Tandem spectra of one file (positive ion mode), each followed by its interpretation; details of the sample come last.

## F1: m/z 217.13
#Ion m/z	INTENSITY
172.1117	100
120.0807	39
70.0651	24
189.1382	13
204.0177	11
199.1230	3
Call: Fragments with one fitting formula: 120.0807 C8H10N+, 70.0651 C4H8N+. Elutes at 451 s.

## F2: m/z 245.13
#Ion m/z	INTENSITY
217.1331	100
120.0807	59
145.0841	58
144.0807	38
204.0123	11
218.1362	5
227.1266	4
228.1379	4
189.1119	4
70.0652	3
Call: Fragments with one fitting formula: 144.0807 C10H10N+, 120.0807 C8H10N+. Elutes at 433 s.

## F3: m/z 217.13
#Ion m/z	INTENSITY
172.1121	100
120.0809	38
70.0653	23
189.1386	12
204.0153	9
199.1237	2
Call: Fragments with one fitting formula: 120.0809 C8H10N+, 70.0653 C4H8N+. Elutes at 447 s.

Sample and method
Study organism: Bacteria
MS platform: LTQ Orbitrap
Sample metadata: medium: ISP-2 broth with sea salt; method: LTQ Orbitrap positive mode; strain: isolate KP137; material: fermentation extract (cells and resin, ethyl acetate)
Study: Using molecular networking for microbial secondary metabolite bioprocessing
Keywords: Actinomycetes, Bacillus
Repository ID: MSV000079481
